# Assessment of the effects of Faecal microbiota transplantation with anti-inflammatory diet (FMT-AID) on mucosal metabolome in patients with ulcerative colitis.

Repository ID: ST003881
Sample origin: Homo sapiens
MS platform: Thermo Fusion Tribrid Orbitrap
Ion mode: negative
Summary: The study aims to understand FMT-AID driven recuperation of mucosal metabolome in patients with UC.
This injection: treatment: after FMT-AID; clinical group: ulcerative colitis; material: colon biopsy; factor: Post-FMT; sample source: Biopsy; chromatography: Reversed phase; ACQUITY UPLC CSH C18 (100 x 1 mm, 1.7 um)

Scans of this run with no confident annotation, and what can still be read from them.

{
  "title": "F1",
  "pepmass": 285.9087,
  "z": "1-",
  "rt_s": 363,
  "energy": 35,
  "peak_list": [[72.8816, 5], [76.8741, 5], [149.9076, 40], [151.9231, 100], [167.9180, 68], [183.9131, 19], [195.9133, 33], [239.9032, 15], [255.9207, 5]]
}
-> Reads as inorganic or metal-containing ion.

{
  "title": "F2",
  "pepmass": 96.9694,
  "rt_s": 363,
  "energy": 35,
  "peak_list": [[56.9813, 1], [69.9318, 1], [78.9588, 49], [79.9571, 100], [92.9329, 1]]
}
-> Reads as inorganic or metal-containing ion. The spectrum may be mixed.

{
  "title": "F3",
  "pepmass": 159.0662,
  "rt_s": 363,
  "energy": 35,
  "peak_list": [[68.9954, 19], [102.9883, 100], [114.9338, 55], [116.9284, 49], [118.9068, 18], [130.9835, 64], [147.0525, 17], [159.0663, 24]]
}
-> Best ion formula, uncertain: C7H11O4-. A better scan would help confirm this. Much of the strong signal is not assigned to this ion.

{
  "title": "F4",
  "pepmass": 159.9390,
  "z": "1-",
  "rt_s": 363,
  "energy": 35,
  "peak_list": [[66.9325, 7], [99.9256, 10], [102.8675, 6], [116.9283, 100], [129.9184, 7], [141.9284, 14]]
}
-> Reads as inorganic or metal-containing ion.

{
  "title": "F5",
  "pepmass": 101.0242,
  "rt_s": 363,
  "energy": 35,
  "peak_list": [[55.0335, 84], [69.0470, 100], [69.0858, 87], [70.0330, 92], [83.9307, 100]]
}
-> Best ion formula, uncertain: C4H5O3-. May be an in-source fragment. The spectrum may be mixed.

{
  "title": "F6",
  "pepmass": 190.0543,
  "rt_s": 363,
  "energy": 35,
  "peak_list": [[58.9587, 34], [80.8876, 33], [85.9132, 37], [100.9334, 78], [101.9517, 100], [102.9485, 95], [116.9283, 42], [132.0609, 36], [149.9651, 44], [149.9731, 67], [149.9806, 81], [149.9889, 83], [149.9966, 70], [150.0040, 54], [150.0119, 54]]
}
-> Ion formula C7H12NO3S-; adduct and structure open. A better scan would help confirm this. Much of the strong signal is not assigned to this ion.

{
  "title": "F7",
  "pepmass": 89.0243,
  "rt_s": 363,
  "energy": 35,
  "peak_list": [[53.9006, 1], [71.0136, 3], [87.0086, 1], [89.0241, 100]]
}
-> Best ion formula, uncertain: C3H5O3-.
Structure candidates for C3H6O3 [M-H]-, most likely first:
1,1-dihydroxypropan-2-one, CC(=O)C(O)O, p=28%
Dihydroxyacetone, O=C(CO)CO, p=6%
something else, p=66%
Peaks:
71.0136 = C3H3O2- loss of H2O
89.0241 = C3H5O3- precursor

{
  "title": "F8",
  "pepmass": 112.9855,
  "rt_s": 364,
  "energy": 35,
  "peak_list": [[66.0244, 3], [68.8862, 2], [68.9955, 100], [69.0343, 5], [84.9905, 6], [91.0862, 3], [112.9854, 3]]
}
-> [M-H]- of C2HF3O2, probably Trifluoroacetic acid, O=C(O)C(F)(F)F.
Structure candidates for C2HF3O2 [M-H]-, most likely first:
Trifluoroacetic acid, O=C(O)C(F)(F)F, p=81%
something else, p=19%
Peaks:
68.9955 = CF3- loss of CO2
84.9905 = CF3O- loss of CO
112.9854 = C2F3O2- precursor

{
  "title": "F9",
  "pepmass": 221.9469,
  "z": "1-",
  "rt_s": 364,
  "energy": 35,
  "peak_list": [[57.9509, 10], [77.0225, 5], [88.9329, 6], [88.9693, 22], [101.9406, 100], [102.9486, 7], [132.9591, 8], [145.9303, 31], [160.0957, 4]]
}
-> Reads as inorganic or metal-containing ion.

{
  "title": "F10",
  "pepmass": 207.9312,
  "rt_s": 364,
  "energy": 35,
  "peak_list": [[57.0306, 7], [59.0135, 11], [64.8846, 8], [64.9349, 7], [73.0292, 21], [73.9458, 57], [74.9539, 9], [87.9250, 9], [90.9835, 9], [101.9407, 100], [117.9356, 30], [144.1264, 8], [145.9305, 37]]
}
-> Reads as inorganic or metal-containing ion.

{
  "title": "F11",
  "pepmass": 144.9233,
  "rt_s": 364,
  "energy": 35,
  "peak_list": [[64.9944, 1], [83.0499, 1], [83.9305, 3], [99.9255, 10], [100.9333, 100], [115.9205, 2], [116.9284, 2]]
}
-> Reads as inorganic or metal-containing ion.

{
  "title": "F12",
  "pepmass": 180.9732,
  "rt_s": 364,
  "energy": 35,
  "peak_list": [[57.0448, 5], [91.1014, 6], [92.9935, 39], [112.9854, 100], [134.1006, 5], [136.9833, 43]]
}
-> Best ion formula, uncertain: C3HF3NaO4-. This ion alone may not settle the call. The spectrum may be mixed.
Peaks:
112.9854 = C2F3O2- loss of CHNaO2
136.9833 = C2HF3NaO2- loss of CO2

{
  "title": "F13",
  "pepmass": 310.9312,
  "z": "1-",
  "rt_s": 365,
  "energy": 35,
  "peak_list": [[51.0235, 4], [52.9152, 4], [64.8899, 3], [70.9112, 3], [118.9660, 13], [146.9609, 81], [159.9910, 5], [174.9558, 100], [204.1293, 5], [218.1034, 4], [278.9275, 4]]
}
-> Reads as inorganic or metal-containing ion.

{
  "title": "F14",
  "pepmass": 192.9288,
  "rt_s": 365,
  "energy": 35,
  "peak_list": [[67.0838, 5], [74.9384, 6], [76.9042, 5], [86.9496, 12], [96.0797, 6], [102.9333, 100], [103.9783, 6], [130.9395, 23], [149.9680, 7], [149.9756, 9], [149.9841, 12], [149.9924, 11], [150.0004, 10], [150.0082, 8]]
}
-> Reads as inorganic or metal-containing ion.

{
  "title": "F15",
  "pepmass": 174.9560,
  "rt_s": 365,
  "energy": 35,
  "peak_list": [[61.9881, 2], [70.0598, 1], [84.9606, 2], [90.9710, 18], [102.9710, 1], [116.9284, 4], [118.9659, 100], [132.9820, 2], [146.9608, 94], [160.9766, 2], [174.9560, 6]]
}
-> Reads as calcium adduct ion (CaC3H3O6-).
